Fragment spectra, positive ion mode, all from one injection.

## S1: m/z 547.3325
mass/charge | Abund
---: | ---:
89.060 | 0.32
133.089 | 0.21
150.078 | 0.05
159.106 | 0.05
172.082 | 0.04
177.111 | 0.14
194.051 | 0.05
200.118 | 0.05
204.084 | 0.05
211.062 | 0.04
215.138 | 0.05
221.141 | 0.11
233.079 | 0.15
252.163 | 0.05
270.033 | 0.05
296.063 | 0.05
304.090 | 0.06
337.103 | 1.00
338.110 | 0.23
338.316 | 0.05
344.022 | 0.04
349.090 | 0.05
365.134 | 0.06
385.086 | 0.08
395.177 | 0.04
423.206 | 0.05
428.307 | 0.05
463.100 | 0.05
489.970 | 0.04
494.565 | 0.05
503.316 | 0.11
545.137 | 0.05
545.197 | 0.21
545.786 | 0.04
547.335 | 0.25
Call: The ion is C24H51O13+. This scan alone may not settle the call. Much of the strong signal is not assigned to this ion. Retention 165 s.

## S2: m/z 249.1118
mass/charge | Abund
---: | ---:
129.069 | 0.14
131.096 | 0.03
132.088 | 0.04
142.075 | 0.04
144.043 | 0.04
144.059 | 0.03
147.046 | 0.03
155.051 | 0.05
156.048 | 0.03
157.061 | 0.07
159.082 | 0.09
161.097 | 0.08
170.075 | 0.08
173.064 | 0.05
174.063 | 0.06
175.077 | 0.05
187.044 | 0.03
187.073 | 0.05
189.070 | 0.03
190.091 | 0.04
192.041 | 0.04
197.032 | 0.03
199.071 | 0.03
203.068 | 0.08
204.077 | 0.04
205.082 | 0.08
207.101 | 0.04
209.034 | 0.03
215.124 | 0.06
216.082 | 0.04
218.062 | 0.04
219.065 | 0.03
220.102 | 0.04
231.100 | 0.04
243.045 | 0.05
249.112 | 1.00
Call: The ion is C14H17O4+. Retention 165 s.

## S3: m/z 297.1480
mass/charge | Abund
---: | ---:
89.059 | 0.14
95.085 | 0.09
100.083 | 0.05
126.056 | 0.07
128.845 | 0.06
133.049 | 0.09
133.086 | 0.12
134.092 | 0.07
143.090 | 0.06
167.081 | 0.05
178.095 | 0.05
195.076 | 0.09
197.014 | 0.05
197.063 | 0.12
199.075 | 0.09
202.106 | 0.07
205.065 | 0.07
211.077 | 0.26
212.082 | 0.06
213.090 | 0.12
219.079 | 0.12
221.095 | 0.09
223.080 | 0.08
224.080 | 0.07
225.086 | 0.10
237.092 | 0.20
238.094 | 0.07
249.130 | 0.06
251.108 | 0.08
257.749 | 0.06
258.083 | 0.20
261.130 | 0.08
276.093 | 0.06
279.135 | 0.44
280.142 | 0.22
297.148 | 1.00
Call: The ion is C19H21O3+. Retention 168 s.

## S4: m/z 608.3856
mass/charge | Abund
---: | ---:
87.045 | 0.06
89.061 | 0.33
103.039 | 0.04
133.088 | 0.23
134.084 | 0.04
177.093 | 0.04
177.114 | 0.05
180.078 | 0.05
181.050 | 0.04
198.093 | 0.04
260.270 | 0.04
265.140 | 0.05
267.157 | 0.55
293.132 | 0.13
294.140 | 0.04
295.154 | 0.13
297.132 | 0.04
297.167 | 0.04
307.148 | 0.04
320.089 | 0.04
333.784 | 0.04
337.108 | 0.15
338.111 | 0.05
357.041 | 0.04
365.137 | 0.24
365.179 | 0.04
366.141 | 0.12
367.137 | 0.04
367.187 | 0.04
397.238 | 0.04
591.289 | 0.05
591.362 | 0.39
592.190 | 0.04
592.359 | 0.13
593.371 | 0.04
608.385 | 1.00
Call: Ion formula probably C26H58NO14+. Confidence 0.75. Retention 168 s.
Fragment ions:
87.045 = C4H7O2+
89.061 = C4H9O2+
103.039 = C4H7O3+
177.114 = C8H17O4+
181.050 = C9H9O4+
267.157 = C15H23O4+
295.154 = C16H23O5+
297.132 = C15H21O6+
297.167 = C16H25O5+
591.362 = C26H55O14+ loss of NH3
608.385 = C26H58NO14+ (precursor)

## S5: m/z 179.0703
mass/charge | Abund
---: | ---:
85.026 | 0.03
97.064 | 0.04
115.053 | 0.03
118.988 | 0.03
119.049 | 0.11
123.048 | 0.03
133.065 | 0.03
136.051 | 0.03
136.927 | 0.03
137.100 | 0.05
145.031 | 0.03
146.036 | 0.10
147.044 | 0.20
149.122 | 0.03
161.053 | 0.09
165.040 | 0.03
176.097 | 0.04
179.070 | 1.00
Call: Likely formula C10H10O3 ([M+H]+, ion C10H11O3+). Confidence 0.86. Retention 172 s.
Fragment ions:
97.064 = C6H9O+ loss of C4H2O2
115.053 = C9H7+ loss of CH2O2 + H2O
119.049 = C8H7O+ loss of C2H4O2
133.065 = C9H9O+ loss of CH2O2
147.044 = C9H7O2+ loss of CH4O
179.070 = C10H11O3+ (precursor)
Ranked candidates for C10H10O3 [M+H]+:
Methyl 4-hydroxycinnamate, COC(=O)C=Cc1ccc(O)cc1 20%
2-methoxy-5-prop-2-enylcyclohexa-2,5-diene-1,4-dione, C=CCC1=CC(=O)C(OC)=CC1=O 7%
2-methoxy-3-prop-2-enylcyclohexa-2,5-diene-1,4-dione, C=CCC1=C(OC)C(=O)C=CC1=O 6%
Coniferyl aldehyde, COc1cc(C=CC=O)ccc1O 4%
none of these 63%

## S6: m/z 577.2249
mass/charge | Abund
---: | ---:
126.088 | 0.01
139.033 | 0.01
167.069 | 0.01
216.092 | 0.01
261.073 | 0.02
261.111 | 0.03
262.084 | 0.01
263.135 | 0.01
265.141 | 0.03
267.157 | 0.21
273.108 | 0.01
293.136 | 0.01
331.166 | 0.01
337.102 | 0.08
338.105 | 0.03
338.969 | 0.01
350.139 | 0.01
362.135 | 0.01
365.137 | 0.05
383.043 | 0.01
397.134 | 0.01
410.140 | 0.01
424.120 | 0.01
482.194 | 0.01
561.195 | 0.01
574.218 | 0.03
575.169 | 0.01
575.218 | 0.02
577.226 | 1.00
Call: Ion formula probably C27H38NaO12+. This scan alone may not settle the call. Confidence 0.82. Retention 173 s.
Fragment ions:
261.073 = C12H14NaO5+
273.108 = C14H18NaO4+
331.166 = C21H24NaO2+
337.102 = C18H18NaO5+
365.137 = C20H22NaO5+
561.195 = C26H34NaO12+ loss of CH4
577.226 = C27H38NaO12+ (precursor)

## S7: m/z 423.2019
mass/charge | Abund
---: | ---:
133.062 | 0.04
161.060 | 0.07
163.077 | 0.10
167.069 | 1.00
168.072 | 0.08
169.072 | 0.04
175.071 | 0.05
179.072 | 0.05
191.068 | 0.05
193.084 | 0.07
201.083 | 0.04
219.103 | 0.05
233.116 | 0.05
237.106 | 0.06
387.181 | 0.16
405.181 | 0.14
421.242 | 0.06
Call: Ion formula probably C22H31O8+. Confidence 0.58. Retention 174 s.
Fragment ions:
161.060 = C10H9O2+
167.069 = C9H11O3+
191.068 = C11H11O3+
193.084 = C11H13O3+
219.103 = C13H15O3+
233.116 = C14H17O3+
387.181 = C22H27O6+ loss of 2 H2O
Ranked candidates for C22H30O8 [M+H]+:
5,5'-Dimethoxysecoisolariciresinol, COc1cc(CC(CO)C(CO)Cc2cc(OC)c(O)c(OC)c2)cc(OC)c1O 31%
none of these 69%

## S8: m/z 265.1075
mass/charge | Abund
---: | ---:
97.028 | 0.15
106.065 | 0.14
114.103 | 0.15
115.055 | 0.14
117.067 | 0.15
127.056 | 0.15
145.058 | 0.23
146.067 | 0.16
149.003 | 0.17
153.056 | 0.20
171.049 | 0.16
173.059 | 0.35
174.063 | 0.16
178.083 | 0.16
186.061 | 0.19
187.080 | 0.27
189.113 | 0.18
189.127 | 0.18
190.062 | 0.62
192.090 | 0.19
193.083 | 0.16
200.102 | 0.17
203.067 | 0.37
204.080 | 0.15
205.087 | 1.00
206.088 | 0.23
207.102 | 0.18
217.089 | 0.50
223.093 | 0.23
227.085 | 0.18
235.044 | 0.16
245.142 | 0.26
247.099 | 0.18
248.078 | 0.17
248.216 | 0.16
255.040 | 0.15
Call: Ion formula probably C14H17O5+. Retention 175 s.

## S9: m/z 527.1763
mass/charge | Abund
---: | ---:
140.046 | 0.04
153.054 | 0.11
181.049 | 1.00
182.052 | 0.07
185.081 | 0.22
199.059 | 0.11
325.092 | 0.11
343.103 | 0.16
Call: Tentatively COc1cc(C(=O)OCC2OC(Oc3cc(OC)c(OC)c(OC)c3)C(O)C(O)C2O)cc(OC)c1O or a related isomer (C24H30O13, [M+H]+). Confidence 0.53. Retention 176 s.
Fragment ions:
153.054 = C8H9O3+
181.049 = C9H9O4+
185.081 = C9H13O4+
199.059 = C9H11O5+
325.092 = C15H17O8+
343.103 = C15H19O9+
Ranked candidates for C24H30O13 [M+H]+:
COc1cc(C(=O)OCC2OC(Oc3cc(OC)c(OC)c(OC)c3)C(O)C(O)C2O)cc(OC)c1O 12%
COc1cc(OC)c(OC2OC(COC(=O)c3cc(OC)c(O)c(OC)c3)C(O)C(O)C2O)c(OC)c1 (in silico) 4%
none of these 84%

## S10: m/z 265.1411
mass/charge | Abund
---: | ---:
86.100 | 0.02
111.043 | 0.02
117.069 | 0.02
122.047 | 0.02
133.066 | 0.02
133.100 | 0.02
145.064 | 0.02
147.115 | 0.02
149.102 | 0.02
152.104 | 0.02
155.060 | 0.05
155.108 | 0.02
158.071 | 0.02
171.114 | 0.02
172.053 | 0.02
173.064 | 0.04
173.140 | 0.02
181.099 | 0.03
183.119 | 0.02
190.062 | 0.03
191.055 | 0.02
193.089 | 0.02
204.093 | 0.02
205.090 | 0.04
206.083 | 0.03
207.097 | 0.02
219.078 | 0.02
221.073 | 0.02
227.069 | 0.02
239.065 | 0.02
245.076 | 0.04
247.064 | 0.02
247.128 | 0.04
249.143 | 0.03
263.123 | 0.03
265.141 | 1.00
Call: Ion formula probably C13H22NaO4+. This scan alone may not settle the call. Retention 177 s.

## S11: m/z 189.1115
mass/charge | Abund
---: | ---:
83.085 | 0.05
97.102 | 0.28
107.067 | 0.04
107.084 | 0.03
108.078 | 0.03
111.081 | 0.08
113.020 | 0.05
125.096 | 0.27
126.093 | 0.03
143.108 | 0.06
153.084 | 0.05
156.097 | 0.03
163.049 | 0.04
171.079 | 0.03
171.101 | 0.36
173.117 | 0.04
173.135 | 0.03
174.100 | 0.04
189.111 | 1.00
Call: [M+H]+ of C9H16O4; best candidate, uncertain: Azelaic acid, O=C(O)CCCCCCCC(=O)O. Confidence 0.67. Retention 177 s.
Fragment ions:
83.085 = C6H11+
97.102 = C7H13+ loss of C2H4O4
111.081 = C7H11O+ loss of C2H6O3
125.096 = C8H13O+ loss of CH2O2 + H2O
171.101 = C9H15O3+ loss of H2O
189.111 = C9H17O4+ (precursor)
Ranked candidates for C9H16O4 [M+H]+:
Azelaic acid, O=C(O)CCCCCCCC(=O)O 67%
none of these 33%

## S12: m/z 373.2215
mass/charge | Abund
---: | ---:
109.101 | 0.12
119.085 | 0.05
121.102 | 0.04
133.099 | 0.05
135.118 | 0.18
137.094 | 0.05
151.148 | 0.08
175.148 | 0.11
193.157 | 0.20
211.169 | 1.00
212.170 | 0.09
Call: Tentatively CC1=C(CCC(C)OC2OC(CO)C(O)C(O)C2O)C(C)(C)CC(=O)C1 or a related isomer (C19H32O7, [M+H]+). Confidence 0.56. Retention 179 s.
Fragment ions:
109.101 = C8H13+
119.085 = C9H11+
121.102 = C9H13+
135.118 = C10H15+
151.148 = C11H19+
175.148 = C13H19+
193.157 = C13H21O+
211.169 = C13H23O2+
Ranked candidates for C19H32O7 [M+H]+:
CC1=C(CCC(C)OC2OC(CO)C(O)C(O)C2O)C(C)(C)CC(=O)C1 56%
none of these 44%

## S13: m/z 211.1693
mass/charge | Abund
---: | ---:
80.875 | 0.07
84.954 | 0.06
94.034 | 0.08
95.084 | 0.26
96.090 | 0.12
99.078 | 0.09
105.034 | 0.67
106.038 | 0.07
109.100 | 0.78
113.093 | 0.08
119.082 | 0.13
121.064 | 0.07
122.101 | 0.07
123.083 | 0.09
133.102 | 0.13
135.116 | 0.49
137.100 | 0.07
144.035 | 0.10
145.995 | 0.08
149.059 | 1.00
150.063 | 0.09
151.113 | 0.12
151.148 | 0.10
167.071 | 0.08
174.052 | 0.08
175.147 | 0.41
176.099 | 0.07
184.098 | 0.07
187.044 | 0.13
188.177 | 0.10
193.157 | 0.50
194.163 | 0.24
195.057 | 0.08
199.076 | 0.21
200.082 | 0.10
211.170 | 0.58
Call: The ion is C13H23O2+. Possibly formed in the source. Confidence 0.99. Retention 180 s.
Fragment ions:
95.084 = C7H11+
109.100 = C8H13+
133.102 = C10H13+ loss of C3H10O2
135.116 = C10H15+ loss of C3H8O2
151.113 = C10H15O+ loss of C3H8O
151.148 = C11H19+ loss of C2H4O2
175.147 = C13H19+ loss of 2 H2O
193.157 = C13H21O+ loss of H2O
211.170 = C13H23O2+ (precursor)

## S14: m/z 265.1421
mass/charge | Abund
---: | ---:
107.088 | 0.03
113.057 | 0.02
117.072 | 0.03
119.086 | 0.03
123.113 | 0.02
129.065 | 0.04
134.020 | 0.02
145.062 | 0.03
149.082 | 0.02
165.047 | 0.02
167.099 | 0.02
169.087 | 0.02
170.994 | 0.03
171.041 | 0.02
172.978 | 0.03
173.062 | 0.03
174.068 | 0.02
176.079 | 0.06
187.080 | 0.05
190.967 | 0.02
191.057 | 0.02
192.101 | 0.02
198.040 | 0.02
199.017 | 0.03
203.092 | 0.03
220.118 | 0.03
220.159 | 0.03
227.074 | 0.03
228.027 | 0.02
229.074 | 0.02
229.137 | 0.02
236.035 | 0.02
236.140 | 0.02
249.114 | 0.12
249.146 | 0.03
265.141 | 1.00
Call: Ion formula probably C13H22NaO4+. This scan alone may not settle the call. Retention 181 s.

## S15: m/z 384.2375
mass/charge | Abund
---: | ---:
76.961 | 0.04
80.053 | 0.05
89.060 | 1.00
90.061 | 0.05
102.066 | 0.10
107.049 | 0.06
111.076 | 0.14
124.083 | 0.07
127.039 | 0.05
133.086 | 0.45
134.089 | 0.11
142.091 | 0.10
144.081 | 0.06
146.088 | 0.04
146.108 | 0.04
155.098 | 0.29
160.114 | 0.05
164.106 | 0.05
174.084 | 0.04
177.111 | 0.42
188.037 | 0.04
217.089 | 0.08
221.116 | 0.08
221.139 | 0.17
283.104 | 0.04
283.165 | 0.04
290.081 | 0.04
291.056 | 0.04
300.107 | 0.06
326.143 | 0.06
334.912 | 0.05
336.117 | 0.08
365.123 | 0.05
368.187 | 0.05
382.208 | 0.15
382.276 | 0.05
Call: Ion formula probably C20H34NO6+. This scan alone may not settle the call. Confidence 0.84. Retention 184 s.
Fragment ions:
89.060 = C4H9O2+
107.049 = C7H7O+
127.039 = C6H7O3+
133.086 = C6H13O3+
144.081 = C10H10N+
164.106 = C10H14NO+
177.111 = C8H17O4+
221.116 = C13H17O3+
221.139 = C10H21O5+

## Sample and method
Species: Homo sapiens
Acquired on: maXis
Material: feces
Study: Danone fermentation study
Keywords: fecal, fermentation, fermented foods
